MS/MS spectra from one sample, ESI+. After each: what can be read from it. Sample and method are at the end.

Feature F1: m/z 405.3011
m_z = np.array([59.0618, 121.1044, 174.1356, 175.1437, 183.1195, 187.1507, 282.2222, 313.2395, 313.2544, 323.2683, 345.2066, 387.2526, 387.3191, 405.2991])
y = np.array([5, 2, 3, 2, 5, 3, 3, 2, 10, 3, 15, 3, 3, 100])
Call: Ion formula probably C25H41O4+. This scan alone may not settle the call. Retention time: 143 s.

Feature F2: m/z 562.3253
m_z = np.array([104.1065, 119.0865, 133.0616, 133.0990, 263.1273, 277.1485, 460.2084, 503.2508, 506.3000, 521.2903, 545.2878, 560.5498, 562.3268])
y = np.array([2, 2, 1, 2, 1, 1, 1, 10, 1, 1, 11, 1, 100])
ion = ["C5H14NO+", "", "", "", "C15H19O4+", "", "", "C23H45KO7P+ (C3H9N lost)", "C23H50KNO6P+ (C3H4O lost)", "", "", "", "C26H54KNO7P+ precursor"]
Call: Ion formula probably C26H54KNO7P+. This ion alone may not settle the call. (p = 0.62). Retention time: 151 s.

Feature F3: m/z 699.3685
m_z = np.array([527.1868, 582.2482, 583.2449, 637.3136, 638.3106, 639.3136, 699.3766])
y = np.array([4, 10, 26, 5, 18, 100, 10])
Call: No annotation. Retention time: 159 s.

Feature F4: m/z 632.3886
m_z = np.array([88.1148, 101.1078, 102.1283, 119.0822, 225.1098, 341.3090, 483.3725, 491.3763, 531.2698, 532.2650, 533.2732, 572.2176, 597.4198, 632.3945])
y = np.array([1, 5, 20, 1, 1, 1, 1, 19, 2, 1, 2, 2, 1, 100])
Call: Small ions: 102.1283 C6H16N+, 101.1078 C5H13N2+. Retention time: 169 s.

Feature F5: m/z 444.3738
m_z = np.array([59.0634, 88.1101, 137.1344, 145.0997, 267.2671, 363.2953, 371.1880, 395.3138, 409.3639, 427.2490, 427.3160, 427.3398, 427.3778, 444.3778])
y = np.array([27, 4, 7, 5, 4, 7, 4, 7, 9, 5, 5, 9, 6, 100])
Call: Unknown. Retention time: 178 s.

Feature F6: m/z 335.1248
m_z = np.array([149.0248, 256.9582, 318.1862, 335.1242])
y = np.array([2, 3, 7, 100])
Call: The ion is C19H20NaO4+. This ion alone may not settle the call. Retention time: 188 s.

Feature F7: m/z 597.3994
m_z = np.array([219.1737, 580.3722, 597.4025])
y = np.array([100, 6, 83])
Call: Candidate ion formulas, none certain: C34H53N4O5+, score 0.12. Retention time: 199 s.

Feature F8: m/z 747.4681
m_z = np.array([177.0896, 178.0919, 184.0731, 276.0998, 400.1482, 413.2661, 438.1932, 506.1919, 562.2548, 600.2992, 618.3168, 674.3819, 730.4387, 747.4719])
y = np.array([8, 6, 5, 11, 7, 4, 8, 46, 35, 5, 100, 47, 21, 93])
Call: Neutral losses: NH3 to 730.4387. Candidate ion formulas, none certain: C43H63N4O7+, score 0.22. Retention time: 210 s.

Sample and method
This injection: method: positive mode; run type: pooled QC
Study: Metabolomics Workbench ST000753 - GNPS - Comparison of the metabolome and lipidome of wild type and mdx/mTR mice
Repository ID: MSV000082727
